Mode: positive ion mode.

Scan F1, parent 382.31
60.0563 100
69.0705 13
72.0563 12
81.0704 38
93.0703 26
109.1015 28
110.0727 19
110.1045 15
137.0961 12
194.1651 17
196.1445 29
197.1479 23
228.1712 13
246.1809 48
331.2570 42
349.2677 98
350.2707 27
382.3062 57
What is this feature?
Fragments with one fitting formula: 137.0961 C9H13O+, 109.1015 C8H13+, 93.0703 C7H9+, 81.0704 C6H9+, 69.0705 C5H9+. Observed at 3.2 min.

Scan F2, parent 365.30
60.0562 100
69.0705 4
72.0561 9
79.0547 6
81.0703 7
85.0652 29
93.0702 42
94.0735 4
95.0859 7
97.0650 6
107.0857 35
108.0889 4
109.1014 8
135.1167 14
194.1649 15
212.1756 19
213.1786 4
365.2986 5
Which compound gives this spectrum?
Ion formula probably C21H38N3O2+. The selected precursor is its M+1 isotope peak. Estimated probability 0.80. Observed at 3.2 min.

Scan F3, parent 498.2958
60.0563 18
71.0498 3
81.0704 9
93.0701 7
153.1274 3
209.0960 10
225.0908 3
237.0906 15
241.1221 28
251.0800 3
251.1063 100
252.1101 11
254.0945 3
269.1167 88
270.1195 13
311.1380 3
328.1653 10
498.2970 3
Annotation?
Fragments with one fitting formula: 93.0701 C7H9+, 81.0704 C6H9+. Observed at 3.2 min.

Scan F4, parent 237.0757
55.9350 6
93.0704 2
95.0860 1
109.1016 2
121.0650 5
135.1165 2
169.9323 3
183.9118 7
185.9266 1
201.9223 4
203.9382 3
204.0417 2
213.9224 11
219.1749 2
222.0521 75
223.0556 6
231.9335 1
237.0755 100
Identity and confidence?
Fragments with one fitting formula: 121.0650 C8H9O+. Observed at 3.2 min.

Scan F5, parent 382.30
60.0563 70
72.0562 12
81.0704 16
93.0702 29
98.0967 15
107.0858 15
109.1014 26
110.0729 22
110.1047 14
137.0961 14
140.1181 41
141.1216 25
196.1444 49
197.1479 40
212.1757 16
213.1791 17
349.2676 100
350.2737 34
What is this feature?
Fragments with one fitting formula: 140.1181 C7H14N3+, 109.1014 C8H13+, 107.0858 C8H11+, 98.0967 C6H12N+, 93.0702 C7H9+, 81.0704 C6H9+. Observed at 3.3 min.

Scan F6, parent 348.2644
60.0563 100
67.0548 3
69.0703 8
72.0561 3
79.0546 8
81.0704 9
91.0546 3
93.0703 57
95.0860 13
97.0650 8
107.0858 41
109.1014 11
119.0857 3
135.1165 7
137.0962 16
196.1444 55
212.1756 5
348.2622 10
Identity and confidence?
Fragments with one fitting formula: 137.0962 C9H13O+, 109.1014 C8H13+, 107.0858 C8H11+, 97.0650 C6H9O+, 95.0860 C7H11+, 93.0703 C7H9+, 81.0704 C6H9+, 79.0546 C6H7+, 69.0703 C5H9+. Observed at 3.3 min.

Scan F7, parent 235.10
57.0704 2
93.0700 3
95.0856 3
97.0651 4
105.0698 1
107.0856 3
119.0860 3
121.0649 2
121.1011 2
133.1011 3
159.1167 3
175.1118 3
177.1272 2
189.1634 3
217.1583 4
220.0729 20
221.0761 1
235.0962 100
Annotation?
Fragments with one fitting formula: 159.1167 C12H15+, 119.0860 C9H11+, 107.0856 C8H11+, 105.0698 C8H9+, 97.0651 C6H9O+, 95.0856 C7H11+, 93.0700 C7H9+, 57.0704 C4H9+. Observed at 3.3 min.

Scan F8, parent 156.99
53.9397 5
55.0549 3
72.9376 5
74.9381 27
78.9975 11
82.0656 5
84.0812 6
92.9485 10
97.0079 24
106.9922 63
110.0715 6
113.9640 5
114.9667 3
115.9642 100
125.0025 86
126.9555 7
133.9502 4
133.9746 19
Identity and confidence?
No confident match or formula. Observed at 3.3 min.

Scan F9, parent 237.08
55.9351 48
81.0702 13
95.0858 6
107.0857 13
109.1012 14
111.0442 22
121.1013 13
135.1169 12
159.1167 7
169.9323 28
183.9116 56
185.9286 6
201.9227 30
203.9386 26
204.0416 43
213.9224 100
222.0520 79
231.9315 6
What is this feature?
Fragments with one fitting formula: 159.1167 C12H15+, 109.1012 C8H13+, 107.0857 C8H11+, 95.0858 C7H11+, 81.0702 C6H9+. Observed at 3.3 min.

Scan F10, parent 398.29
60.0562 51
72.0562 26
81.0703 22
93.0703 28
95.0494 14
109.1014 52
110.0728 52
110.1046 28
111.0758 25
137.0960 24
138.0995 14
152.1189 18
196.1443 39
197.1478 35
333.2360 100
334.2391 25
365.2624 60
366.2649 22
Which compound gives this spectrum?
Fragments with one fitting formula: 109.1014 C8H13+, 95.0494 C6H7O+, 93.0703 C7H9+, 81.0703 C6H9+. Observed at 3.3 min.

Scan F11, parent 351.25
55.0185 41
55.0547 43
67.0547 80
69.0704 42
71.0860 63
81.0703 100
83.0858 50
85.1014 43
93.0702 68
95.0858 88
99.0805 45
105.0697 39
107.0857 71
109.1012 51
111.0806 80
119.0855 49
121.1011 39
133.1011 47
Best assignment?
Fragments with one fitting formula: 119.0855 C9H11+, 111.0806 C7H11O+, 109.1012 C8H13+, 107.0857 C8H11+, 105.0697 C8H9+, 99.0805 C6H11O+, 95.0858 C7H11+, 93.0702 C7H9+, 85.1014 C6H13+, 83.0858 C6H11+, 81.0703 C6H9+, 71.0860 C5H11+, 69.0704 C5H9+, 67.0547 C5H7+, 55.0547 C4H7+, 55.0185 C3H3O+. Observed at 3.4 min.

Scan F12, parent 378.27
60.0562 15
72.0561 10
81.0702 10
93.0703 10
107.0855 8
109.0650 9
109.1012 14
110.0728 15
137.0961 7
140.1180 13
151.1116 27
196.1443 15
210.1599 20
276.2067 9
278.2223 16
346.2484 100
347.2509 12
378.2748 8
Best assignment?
Fragments with one fitting formula: 140.1180 C7H14N3+, 137.0961 C9H13O+, 109.1012 C8H13+, 109.0650 C7H9O+, 107.0855 C8H11+, 93.0703 C7H9+, 81.0702 C6H9+. Observed at 3.4 min.

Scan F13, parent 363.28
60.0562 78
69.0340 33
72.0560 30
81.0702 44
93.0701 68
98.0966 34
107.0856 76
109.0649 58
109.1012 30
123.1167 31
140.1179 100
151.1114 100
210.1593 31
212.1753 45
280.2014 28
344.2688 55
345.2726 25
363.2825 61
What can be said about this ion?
Fragments with one fitting formula: 140.1179 C7H14N3+, 123.1167 C9H15+, 109.1012 C8H13+, 109.0649 C7H9O+, 107.0856 C8H11+, 98.0966 C6H12N+, 93.0701 C7H9+, 81.0702 C6H9+, 69.0340 C4H5O+. Observed at 3.4 min.

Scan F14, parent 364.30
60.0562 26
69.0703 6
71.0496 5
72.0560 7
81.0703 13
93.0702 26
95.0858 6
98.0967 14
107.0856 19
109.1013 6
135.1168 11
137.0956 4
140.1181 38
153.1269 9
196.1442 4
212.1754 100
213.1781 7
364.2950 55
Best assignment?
Fragments with one fitting formula: 140.1181 C7H14N3+, 109.1013 C8H13+, 107.0856 C8H11+, 98.0967 C6H12N+, 95.0858 C7H11+, 93.0702 C7H9+, 81.0703 C6H9+, 69.0703 C5H9+. Observed at 3.4 min.

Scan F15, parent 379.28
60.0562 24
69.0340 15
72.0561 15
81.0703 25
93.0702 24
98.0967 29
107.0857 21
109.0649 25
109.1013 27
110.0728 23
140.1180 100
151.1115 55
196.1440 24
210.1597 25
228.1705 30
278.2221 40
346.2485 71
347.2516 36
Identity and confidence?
Fragments with one fitting formula: 140.1180 C7H14N3+, 109.1013 C8H13+, 109.0649 C7H9O+, 107.0857 C8H11+, 98.0967 C6H12N+, 93.0702 C7H9+, 81.0703 C6H9+, 69.0340 C4H5O+. Observed at 3.5 min.

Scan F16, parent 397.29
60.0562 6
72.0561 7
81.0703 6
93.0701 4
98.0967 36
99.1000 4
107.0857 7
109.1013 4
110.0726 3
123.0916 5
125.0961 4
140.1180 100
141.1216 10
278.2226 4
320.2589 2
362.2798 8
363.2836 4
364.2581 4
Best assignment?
Ion formula probably C21H38N3O4+. The selected precursor is its M+1 isotope peak. Estimated probability 0.54. Observed at 3.5 min.

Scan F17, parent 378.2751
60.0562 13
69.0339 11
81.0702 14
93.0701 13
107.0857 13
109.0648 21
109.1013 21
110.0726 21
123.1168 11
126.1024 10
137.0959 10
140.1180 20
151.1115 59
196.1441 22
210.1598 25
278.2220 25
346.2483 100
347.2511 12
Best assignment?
Fragments with one fitting formula: 140.1180 C7H14N3+, 126.1024 C6H12N3+, 123.1168 C9H15+, 109.1013 C8H13+, 109.0648 C7H9O+, 107.0857 C8H11+, 93.0701 C7H9+, 81.0702 C6H9+, 69.0339 C4H5O+. Observed at 3.5 min.

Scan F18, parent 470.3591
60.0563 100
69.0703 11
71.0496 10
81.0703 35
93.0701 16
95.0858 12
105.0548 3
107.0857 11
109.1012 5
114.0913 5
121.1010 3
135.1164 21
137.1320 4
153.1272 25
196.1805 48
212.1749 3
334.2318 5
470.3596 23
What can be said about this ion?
Fragments with one fitting formula: 107.0857 C8H11+, 95.0858 C7H11+, 93.0701 C7H9+, 81.0703 C6H9+, 71.0496 C4H7O+, 69.0703 C5H9+. Observed at 3.5 min.

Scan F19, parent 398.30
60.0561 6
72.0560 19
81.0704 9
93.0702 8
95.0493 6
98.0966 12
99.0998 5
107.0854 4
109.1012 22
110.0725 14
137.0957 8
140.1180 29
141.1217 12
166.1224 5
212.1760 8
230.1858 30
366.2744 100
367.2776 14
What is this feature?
Fragments with one fitting formula: 140.1180 C7H14N3+, 109.1012 C8H13+, 98.0966 C6H12N+, 95.0493 C6H7O+, 93.0702 C7H9+, 81.0704 C6H9+. Observed at 3.5 min.

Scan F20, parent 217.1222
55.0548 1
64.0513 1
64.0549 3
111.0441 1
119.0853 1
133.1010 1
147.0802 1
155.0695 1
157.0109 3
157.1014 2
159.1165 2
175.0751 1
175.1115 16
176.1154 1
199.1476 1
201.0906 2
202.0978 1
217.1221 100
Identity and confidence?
Fragments with one fitting formula: 159.1165 C12H15+, 157.1014 C12H13+, 119.0853 C9H11+, 111.0441 C6H7O2+, 55.0548 C4H7+. Observed at 3.5 min.

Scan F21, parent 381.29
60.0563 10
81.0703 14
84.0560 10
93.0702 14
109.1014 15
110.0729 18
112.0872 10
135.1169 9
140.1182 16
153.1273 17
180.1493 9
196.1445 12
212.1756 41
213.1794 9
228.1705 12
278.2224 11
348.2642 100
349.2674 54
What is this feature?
Fragments with one fitting formula: 140.1182 C7H14N3+, 112.0872 C5H10N3+, 109.1014 C8H13+, 93.0702 C7H9+, 81.0703 C6H9+. Observed at 3.5 min.

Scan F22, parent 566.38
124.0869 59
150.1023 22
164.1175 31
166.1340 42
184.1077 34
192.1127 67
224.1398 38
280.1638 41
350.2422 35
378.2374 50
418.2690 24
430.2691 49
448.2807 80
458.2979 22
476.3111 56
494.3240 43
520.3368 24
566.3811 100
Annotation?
Fragments with one fitting formula: 166.1340 C9H16N3+, 150.1023 C8H12N3+, 124.0869 C6H10N3+. Observed at 3.5 min.

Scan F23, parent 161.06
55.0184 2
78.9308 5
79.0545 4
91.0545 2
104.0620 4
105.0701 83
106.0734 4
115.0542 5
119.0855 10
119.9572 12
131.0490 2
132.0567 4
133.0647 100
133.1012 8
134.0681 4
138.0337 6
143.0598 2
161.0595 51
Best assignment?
Fragments with one fitting formula: 105.0701 C8H9+. Observed at 3.5 min.

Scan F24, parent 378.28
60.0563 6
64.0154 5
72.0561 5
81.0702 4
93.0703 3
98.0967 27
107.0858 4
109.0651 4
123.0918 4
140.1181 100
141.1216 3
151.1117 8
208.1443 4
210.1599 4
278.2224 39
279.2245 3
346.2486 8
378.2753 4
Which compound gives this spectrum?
Fragments with one fitting formula: 140.1181 C7H14N3+, 98.0967 C6H12N+. Observed at 3.6 min.

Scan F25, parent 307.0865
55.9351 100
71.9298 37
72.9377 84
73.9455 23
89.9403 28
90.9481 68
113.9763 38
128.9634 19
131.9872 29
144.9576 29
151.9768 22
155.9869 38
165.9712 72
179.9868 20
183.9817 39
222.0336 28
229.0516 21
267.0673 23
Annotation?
Likely iron adduct ion: FeC14H21NO3+. Estimated probability 0.89. Observed at 3.6 min.

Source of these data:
Species: Euphorbiaceae
Instrument: Q-Exactive Plus
Preparation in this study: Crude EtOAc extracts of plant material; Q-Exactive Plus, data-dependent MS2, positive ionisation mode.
Sample metadata: extract: ethyl acetate; setting: New Caledonia; material: plant crude extract; method: Q-Exactive Plus, ddMS2, positive mode
Study: New Caledonian Euphorbiaceae part1
